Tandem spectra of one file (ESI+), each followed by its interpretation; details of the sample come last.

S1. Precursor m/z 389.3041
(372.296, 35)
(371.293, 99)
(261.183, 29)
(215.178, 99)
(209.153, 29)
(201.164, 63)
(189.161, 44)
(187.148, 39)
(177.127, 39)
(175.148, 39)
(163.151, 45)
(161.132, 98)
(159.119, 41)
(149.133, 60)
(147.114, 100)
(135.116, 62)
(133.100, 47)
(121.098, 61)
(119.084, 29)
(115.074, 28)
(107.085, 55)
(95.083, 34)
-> Ion formula C25H41O3+; adduct and structure open. Class: Steroids and steroid derivatives. Estimated probability 1.00. RT 6.4 min.
Candidates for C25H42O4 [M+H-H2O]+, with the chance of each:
  Methyl Deoxycholate, COC(=O)CCC(C)C1CCC2C3CCC4CC(O)CCC4(C)C3CC(O)C12C, p=0.23
  COC1CCC2(C)C(CCC3C2CC(O)C2(C)C(C(C)CCC(=O)O)CCC32)C1, p=0.03
  not listed, p=0.74
Assigned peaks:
  107.085 = C8H11+
  115.074 = C6H11O2+
  119.084 = C9H11+
  133.100 = C10H13+
  135.116 = C10H15+
  149.133 = C11H17+
  161.132 = C12H17+
  175.148 = C13H19+
  177.127 = C12H17O+
  187.148 = C14H19+
  201.164 = C15H21+
  209.153 = C13H21O2+
  215.178 = C16H23+
  261.183 = C17H25O2+
  371.293 = C25H39O2+

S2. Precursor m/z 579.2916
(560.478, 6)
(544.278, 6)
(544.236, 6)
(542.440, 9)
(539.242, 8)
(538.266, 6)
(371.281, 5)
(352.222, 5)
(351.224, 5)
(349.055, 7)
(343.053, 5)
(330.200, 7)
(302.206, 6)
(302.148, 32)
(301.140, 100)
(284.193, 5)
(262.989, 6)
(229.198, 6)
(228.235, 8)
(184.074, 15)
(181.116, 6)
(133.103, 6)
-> Ion formula probably C32H44NaO8+. A better scan would help confirm this. Estimated probability 0.75. RT 6.4 min.
Assigned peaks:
  371.281 = C21H39O5+

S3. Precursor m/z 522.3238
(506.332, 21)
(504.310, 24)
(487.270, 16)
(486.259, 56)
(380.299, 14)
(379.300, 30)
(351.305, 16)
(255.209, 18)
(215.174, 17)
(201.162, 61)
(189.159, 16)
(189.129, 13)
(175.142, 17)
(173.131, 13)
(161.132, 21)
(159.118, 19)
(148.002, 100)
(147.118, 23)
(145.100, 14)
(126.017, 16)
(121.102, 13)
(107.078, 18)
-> Ion formula probably C29H48NO5S+. Estimated probability 0.54. RT 5.4 min.
Assigned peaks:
  121.102 = C9H13+
  126.017 = C5H4NO3+
  145.100 = C11H13+
  147.118 = C11H15+
  159.118 = C9H19S+
  161.132 = C12H17+
  173.131 = C13H17+
  189.129 = C10H21OS+
  201.162 = C15H21+
  255.209 = C19H27+
  380.299 = C23H42NOS+
  504.310 = C29H46NO4S+

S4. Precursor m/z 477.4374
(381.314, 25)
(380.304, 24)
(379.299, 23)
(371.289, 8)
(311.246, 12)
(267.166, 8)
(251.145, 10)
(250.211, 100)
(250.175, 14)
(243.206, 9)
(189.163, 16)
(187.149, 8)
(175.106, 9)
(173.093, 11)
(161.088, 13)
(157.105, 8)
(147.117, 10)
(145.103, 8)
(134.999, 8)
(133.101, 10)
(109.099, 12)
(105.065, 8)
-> Ion formula probably C28H58N2NaO2+. This ion alone may not settle the call. Estimated probability 0.69. RT 6.4 min.
Assigned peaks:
  105.065 = C3H9N2O2+
  133.101 = C10H13+
  147.117 = C11H15+
  187.149 = C14H19+
  189.163 = C14H21+
  250.175 = C13H25NNaO2+
  250.211 = C14H29NNaO+

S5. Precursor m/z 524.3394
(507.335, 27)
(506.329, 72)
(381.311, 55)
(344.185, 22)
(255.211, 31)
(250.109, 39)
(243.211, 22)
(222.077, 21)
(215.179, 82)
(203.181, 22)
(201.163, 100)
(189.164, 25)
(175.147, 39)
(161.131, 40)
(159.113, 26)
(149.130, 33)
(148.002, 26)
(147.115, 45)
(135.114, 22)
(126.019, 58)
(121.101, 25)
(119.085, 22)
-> Tentatively 3alpha,7alpha-dihydroxy-5beta-cholestan-26-oyl taurine, CC(CCCC(C)C1CCC2C3C(O)CC4CC(O)CCC4(C)C3CCC12C)C(=O)NCCS(=O)(=O)O or a related isomer (C29H51NO6S, [M+H-H2O]+). Estimated probability 0.51. RT 5.4 min.
Candidates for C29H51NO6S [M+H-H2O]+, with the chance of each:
  3alpha,7alpha-dihydroxy-5beta-cholestan-26-oyl taurine, CC(CCCC(C)C1CCC2C3C(O)CC4CC(O)CCC4(C)C3CCC12C)C(=O)NCCS(=O)(=O)O, p=0.41
  not listed, p=0.59
Assigned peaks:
  119.085 = C9H11+
  121.101 = C9H13+
  126.019 = C5H4NO3+
  147.115 = C11H15+
  149.130 = C11H17+
  161.131 = C12H17+
  175.147 = C13H19+
  189.164 = C14H21+
  201.163 = C15H21+
  203.181 = C12H27S+
  215.179 = C16H23+
  250.109 = C10H20NO4S+
  344.185 = C17H30NO4S+
  381.311 = C27H41O+
  506.329 = C29H48NO4S+

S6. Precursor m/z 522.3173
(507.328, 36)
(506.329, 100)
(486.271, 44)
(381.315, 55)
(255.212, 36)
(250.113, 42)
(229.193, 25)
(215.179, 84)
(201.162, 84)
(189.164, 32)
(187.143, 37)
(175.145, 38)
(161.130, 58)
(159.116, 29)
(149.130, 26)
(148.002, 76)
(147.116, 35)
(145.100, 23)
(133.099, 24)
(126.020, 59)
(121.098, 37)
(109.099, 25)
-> Ion formula probably C29H48NO5S+. Estimated probability 0.62. RT 5.4 min.
Assigned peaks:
  126.020 = C2H8NO3S+
  133.099 = C10H13+
  145.100 = C11H13+
  147.116 = C11H15+
  159.116 = C12H15+
  189.164 = C14H21+
  201.162 = C15H21+
  215.179 = C16H23+
  229.193 = C17H25+
  255.212 = C16H31S+

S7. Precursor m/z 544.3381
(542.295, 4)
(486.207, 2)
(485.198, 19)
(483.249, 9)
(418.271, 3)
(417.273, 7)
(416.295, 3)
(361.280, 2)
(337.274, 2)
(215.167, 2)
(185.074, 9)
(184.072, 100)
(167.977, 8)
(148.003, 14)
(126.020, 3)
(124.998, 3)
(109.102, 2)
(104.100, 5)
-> Likely formula C28H50NO7P ([M+H]+, ion C28H51NO7P+). Class: Glycerophospholipids. Estimated probability 0.75. RT 5.7 min.
Assigned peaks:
  184.072 = C5H15NO4P+
  417.273 = C22H42O5P+

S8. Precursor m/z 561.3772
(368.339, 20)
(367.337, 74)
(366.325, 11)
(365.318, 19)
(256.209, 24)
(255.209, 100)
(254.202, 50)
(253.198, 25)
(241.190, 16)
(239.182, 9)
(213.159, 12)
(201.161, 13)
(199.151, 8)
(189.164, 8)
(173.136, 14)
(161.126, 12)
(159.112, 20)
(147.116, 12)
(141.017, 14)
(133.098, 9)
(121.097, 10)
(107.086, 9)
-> Ion formula probably C33H53O7+. Estimated probability 0.66. RT 5.7 min.
Candidates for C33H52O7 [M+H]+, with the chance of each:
  Vitamin D3 glucosiduronate, C=C1CCC(OC2OC(C(=O)O)C(O)C(O)C2O)CC1=CC=C1CCCC2(C)C1CCC2C(C)CCCC(C)C, p=0.29
  not listed, p=0.71
Assigned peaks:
  107.086 = C8H11+
  141.017 = C6H5O4+
  147.116 = C11H15+
  189.164 = C14H21+
  255.209 = C19H27+
  365.318 = C27H41+
  367.337 = C27H43+

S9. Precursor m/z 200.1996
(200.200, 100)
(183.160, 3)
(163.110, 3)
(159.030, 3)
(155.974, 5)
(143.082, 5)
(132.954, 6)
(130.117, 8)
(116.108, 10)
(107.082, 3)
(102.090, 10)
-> Likely formula C12H25NO ([M+H]+, ion C12H26NO+). RT 5.7 min.

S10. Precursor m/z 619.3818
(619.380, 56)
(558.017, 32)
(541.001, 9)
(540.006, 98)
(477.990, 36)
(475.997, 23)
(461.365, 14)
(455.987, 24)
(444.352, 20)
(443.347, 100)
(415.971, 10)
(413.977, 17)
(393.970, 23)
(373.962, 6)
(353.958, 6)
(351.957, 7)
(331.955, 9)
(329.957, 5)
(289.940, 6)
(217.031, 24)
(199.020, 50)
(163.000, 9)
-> Ion formula probably C33H56NaO9+. Much of the strong signal is not assigned to this ion. RT 5.7 min.

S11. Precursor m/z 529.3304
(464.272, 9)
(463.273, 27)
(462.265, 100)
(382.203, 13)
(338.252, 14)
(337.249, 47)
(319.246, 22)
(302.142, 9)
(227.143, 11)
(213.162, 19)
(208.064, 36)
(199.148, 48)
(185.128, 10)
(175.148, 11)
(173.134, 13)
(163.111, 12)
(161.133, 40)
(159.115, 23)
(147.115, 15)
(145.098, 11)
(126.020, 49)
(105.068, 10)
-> Ion formula probably C26H51NaO7P+. This ion alone may not settle the call. Estimated probability 0.85. RT 5.2 min.
Assigned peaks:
  161.133 = C12H17+
  163.111 = C11H15O+
  175.148 = C13H19+
  199.148 = C15H19+
  227.143 = C16H19O+
  463.273 = C21H45NaO7P+

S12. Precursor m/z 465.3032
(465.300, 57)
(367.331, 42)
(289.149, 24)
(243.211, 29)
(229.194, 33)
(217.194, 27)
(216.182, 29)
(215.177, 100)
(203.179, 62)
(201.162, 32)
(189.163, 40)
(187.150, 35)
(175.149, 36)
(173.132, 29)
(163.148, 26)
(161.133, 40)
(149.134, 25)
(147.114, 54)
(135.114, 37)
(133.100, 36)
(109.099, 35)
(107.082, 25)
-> Likely formula C27H48O6S ([M+H-2H2O]+, ion C27H45O4S+). Class: Steroids and steroid derivatives. Estimated probability 0.86. RT 6.1 min.
Candidates, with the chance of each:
  CC(CCCC(C)C1CCC2C3C(O)CC4CC(O)CCC4(C)C3CCC12C)COS(=O)(=O)O as [M+H-2H2O]+ (in silico), p=0.10
  CC(C)=CCCC(C)C1CCC2C3CC=C4CC(OS(=O)(=O)O)CCC4(C)C3CCC12C as [M+H]+, p=0.07
  CC(C)C(CCC(C)C1CCC2C3C(O)CC4CC(O)CCC4(C)C3CCC12C)OS(=O)(=O)O as [M+H-2H2O]+, p=0.05
  not listed, p=0.78
Assigned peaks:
  133.100 = C10H13+
  161.133 = C12H17+
  163.148 = C12H19+
  173.132 = C13H17+
  175.149 = C10H23S+
  187.150 = C11H23S+
  189.163 = C14H21+
  201.162 = C15H21+
  203.179 = C15H23+
  215.177 = C16H23+
  217.194 = C16H25+
  229.194 = C17H25+
  367.331 = C27H43+
  465.300 = C27H45O4S+ (precursor)

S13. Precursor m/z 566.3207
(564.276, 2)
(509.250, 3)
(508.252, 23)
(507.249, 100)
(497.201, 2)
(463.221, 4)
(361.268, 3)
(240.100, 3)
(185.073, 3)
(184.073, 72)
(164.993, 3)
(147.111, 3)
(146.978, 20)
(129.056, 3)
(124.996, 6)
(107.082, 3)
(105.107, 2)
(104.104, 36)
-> A weak lead: LPC 20:4, C28H50NO7P, [M+Na]+. Estimated probability 0.56. RT 5.8 min.
Assigned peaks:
  463.221 = C23H37NaO6P+
  507.249 = C25H41NaO7P+

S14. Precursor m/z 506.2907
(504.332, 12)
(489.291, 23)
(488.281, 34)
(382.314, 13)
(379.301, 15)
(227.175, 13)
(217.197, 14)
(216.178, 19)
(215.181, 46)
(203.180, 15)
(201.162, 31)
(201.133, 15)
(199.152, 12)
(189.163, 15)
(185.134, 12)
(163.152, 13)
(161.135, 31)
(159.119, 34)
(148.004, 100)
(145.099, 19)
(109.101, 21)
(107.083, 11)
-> Tentatively CC(CCC(=O)NCCS(=O)(=O)O)C1CCC2C3C(O)CC4CCCCC4(C)C3CCC12C or a related isomer (C26H45NO5S, [M+Na]+). Estimated probability 0.55. RT 5.3 min.
Candidates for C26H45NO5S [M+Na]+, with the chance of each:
  Taurolithocholic acid, CC(CCC(=O)NCCS(=O)(=O)O)C1CCC2C3CCC4CC(O)CCC4(C)C3CCC12C, p=0.23
  CC(CCC(=O)NCCS(=O)(=O)O)C1CCC2C3C(O)CC4CCCCC4(C)C3CCC12C, p=0.08
  not listed, p=0.69
Assigned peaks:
  109.101 = C8H13+
  159.119 = C9H19S+
  161.135 = C9H21S+
  185.134 = C11H21S+
  189.163 = C14H21+
  199.152 = C12H23S+
  215.181 = C13H27S+
  216.178 = C12H26NS+
  217.197 = C13H29S+
  382.314 = C23H44NOS+
  488.281 = C26H43NNaO4S+

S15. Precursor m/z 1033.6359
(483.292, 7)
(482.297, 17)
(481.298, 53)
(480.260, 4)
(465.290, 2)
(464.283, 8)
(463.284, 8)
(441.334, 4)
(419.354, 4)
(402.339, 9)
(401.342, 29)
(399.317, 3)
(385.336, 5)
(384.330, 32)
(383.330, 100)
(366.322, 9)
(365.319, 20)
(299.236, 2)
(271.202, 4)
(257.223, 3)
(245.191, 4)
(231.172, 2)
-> Ion formula probably C54H97O14S2+. Estimated probability 0.57. RT 5.5 min.

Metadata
Source given for the study: animalia
Mass spectrometer: maXis
Preparation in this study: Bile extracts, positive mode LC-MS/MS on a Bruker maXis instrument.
Material: bile
Method: positive mode LC-MS/MS, maXis
Project: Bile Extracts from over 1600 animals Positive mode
